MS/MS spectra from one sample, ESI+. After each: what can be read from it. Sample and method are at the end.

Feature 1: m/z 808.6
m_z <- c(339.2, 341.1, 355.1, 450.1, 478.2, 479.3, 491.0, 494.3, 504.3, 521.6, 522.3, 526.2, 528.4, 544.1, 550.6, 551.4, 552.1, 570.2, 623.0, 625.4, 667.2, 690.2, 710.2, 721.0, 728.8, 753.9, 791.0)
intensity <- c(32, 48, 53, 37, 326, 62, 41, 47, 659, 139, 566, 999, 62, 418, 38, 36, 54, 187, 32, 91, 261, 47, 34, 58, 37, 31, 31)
Tentative composition C46H83NO8P+. Retention time: 21.2 min.

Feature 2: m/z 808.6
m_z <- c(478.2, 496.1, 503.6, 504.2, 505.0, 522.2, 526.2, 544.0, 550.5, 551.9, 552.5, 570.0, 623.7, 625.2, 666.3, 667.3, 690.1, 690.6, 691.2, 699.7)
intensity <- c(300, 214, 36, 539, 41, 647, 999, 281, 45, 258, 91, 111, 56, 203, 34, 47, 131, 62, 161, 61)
Tentative composition C46H83NO8P+. Retention time: 21.6 min.

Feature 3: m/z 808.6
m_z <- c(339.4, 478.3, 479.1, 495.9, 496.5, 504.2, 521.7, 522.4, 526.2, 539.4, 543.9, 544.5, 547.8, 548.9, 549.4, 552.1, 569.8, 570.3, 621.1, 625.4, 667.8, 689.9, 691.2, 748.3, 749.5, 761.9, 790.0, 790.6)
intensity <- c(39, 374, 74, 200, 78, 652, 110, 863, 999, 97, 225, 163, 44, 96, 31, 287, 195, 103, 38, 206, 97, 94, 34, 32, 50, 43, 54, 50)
Tentative composition C46H83NO8P+. Retention time: 21.7 min.

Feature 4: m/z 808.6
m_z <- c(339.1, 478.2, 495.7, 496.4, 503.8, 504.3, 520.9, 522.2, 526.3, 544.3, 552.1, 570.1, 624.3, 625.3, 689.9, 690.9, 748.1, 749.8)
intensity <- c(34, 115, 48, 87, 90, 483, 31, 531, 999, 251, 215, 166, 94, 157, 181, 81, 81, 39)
Tentatively the lipid PC 38:5 (C46H82NO8P, [M+H]+). Retention time: 21.8 min.

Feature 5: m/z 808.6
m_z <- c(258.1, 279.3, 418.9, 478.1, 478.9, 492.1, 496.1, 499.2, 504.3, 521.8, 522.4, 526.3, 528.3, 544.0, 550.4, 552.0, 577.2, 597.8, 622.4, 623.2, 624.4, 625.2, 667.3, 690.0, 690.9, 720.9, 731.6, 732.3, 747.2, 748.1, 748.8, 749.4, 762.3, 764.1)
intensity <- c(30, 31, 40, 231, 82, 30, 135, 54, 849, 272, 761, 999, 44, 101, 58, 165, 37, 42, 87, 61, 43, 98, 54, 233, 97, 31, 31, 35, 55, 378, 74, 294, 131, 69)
Tentatively the lipid PC 38:4;O (C46H84NO9P, [M+H-H2O]+). Retention time: 22.2 min.

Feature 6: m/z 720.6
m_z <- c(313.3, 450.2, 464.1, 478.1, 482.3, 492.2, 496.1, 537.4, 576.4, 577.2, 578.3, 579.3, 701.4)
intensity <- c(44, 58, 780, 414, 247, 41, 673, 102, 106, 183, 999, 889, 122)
Tentative composition C39H79NO8P+. Retention time: 22.6 min.

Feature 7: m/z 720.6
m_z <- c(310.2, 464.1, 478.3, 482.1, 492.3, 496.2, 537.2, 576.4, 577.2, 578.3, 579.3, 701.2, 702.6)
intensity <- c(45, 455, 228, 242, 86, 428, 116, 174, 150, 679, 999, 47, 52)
Tentative composition C39H79NO8P+. This scan alone may not settle the call. Retention time: 22.7 min.

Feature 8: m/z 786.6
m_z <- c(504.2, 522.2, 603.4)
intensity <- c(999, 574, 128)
Tentative composition C44H85NO8P+. Retention time: 24.9 min.

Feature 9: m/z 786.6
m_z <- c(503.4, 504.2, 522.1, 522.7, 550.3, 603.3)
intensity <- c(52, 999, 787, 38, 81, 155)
Tentative composition C44H85NO8P+. This scan alone may not settle the call. Retention time: 24.9 min.

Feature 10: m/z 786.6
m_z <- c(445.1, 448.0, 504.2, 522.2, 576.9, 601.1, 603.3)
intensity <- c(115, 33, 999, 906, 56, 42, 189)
Tentative composition C44H85NO8P+. Retention time: 24.9 min.

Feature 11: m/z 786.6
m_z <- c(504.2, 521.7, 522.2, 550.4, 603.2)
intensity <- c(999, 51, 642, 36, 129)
Tentative composition C44H85NO8P+. Retention time: 25.0 min.

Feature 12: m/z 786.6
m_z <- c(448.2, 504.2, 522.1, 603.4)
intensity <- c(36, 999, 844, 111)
Tentative composition C44H85NO8P+. Retention time: 25.0 min.

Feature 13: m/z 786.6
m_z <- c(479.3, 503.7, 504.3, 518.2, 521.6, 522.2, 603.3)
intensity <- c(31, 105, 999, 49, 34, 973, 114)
Tentative composition C44H85NO8P+. Retention time: 25.1 min.

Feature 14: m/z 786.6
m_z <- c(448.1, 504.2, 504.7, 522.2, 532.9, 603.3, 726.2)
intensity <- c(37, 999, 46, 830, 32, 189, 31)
Tentative composition C44H85NO8P+. This scan alone may not settle the call. Retention time: 25.2 min.

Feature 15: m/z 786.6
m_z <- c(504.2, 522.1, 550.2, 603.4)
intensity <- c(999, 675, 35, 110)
Tentative composition C44H85NO8P+. This scan alone may not settle the call. Retention time: 25.2 min.

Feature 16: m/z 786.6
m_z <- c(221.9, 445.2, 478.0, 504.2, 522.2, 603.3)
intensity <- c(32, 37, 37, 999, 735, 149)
Tentative composition C44H85NO8P+. This scan alone may not settle the call. Retention time: 25.2 min.

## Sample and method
Source: Homo sapiens
Preparation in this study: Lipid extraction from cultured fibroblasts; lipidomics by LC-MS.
Genotype: PEX3 knockdown
Material: fibroblast cells
Treatment: human cytomegalovirus infection
Data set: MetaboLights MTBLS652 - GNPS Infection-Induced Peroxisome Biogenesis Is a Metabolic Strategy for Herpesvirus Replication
Keywords: GNPS Metabolomics MetaboLights
Repository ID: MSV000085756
